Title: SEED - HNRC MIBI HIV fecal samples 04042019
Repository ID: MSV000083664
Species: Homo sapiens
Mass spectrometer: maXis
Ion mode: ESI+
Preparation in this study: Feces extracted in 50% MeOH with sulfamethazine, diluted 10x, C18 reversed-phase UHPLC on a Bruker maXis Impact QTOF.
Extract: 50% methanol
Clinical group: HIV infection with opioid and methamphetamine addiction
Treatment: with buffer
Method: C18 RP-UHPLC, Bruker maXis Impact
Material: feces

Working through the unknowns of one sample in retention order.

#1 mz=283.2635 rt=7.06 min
(69.0707, 434)(C5H9+) (79.0551, 469)(C6H7+) (81.0710, 454) (83.0860, 945)(C6H11+) (85.1017, 178)(C6H13+)
(91.0542, 215)(C7H7+) (93.0701, 982)(C7H9+) (95.0861, 824)(C7H11+) (97.0648, 486)(C6H9O+) (97.1013, 622)(C7H13+)
(107.0860, 867)(C8H11+) (109.1019, 443)(C8H13+) (111.0812, 436)(C7H11O+) (111.1169, 238)(C8H15+) (121.1019, 1000)(C9H13+)
(123.1169, 167)(C9H15+) (125.0969, 212)(C8H13O+) (135.1166, 934)(C10H15+) (139.1129, 237)(C9H15O+) (149.1333, 673)(C11H17+)
(153.1273, 277)(C10H17O+) (163.1479, 426)
Likely formula C18H34O2 ([M+H]+, ion C18H35O2+). Class: Fatty Acyls.

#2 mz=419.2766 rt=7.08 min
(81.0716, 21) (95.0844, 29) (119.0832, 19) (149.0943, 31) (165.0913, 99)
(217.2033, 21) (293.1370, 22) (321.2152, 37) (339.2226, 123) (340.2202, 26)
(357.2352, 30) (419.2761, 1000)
Tentative composition C23H40NaO5+. A better scan would help confirm this.

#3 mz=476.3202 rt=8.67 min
(184.8890, 74) (194.0249, 189) (195.0328, 87) (251.0456, 105) (307.1082, 103)
(363.1741, 58) (458.3076, 1000)(C28H44NO2S+ (H2O lost)) (459.3128, 332) (460.3092, 112) (474.3031, 52)
Tentative composition C28H46NO3S+.

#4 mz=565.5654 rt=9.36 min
(80.9481, 32) (95.0853, 32) (128.9548, 47) (184.8862, 60) (242.8473, 33)
(281.2954, 170)(C18H37N2+) (282.2114, 39) (282.2797, 1000)(C18H36NO+) (283.2806, 188) (299.3051, 305)(C18H39N2O+)
(300.3073, 82) (309.3264, 171)(C20H41N2+) (310.3099, 988)(C20H40NO+) (311.3128, 204) (312.3206, 36)
(327.3351, 146) (328.3397, 34) (565.5662, 57)(C36H73N2O2+ precursor)
[M+H]+ of C36H72N2O2; probably N-[2-(hexadecanoylamino)ethyl]octadecanamide, CCCCCCCCCCCCCCCCCC(=O)NCCNC(=O)CCCCCCCCCCCCCCC or a near isomer. Class: Fatty Acyls.
Structure candidates for C36H72N2O2 [M+H]+, most likely first: N-[2-(hexadecanoylamino)ethyl]octadecanamide, CCCCCCCCCCCCCCCCCC(=O)NCCNC(=O)CCCCCCCCCCCCCCC: 73%; something else: 27%

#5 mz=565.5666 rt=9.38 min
(80.9450, 25) (184.8877, 43) (281.2961, 179)(C18H37N2+) (282.2793, 1000)(C18H36NO+) (283.2828, 209)
(284.8154, 21) (299.3066, 181)(C18H39N2O+) (300.3105, 43) (309.3270, 145)(C20H41N2+) (310.3109, 840)(C20H40NO+)
(311.3142, 187) (327.3355, 136) (328.3428, 41) (342.7739, 19) (565.5612, 76)(C36H73N2O2+ precursor)
[M+H]+ of C36H72N2O2; probably N-[2-(hexadecanoylamino)ethyl]octadecanamide, CCCCCCCCCCCCCCCCCC(=O)NCCNC(=O)CCCCCCCCCCCCCCC or a near isomer. Class: Fatty Acyls.
Structure candidates for C36H72N2O2 [M+H]+, most likely first: N-[2-(hexadecanoylamino)ethyl]octadecanamide, CCCCCCCCCCCCCCCCCC(=O)NCCNC(=O)CCCCCCCCCCCCCCC: 73%; something else: 27%

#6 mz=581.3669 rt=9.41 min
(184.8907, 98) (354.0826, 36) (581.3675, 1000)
The ion is C30H54NaO9+. This ion alone may not settle the call.

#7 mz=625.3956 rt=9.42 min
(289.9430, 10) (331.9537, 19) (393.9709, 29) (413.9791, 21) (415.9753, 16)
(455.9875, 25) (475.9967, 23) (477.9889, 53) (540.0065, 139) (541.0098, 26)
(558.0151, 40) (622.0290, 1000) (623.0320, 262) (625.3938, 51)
Tentative composition C34H57O10+. The call may need more than this one scan. Much of the strong signal is not assigned to this ion.

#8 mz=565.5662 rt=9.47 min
(80.9489, 20) (184.8907, 33) (242.8448, 13) (281.2957, 173)(C18H37N2+) (282.2798, 1000)(C18H36NO+)
(283.2837, 198) (284.2875, 22) (284.8124, 16) (299.3058, 210)(C18H39N2O+) (300.3109, 45)
(309.3276, 167)(C20H41N2+) (310.3102, 960)(C20H40NO+) (311.3145, 211) (312.3150, 26) (327.3359, 213)
(328.3392, 57) (565.5671, 98)(C36H73N2O2+ precursor)
[M+H]+ of C36H72N2O2; probably N-[2-(hexadecanoylamino)ethyl]octadecanamide, CCCCCCCCCCCCCCCCCC(=O)NCCNC(=O)CCCCCCCCCCCCCCC or a near isomer. Class: Fatty Acyls.
Structure candidates for C36H72N2O2 [M+H]+, most likely first: N-[2-(hexadecanoylamino)ethyl]octadecanamide, CCCCCCCCCCCCCCCCCC(=O)NCCNC(=O)CCCCCCCCCCCCCCC: 73%; something else: 27%
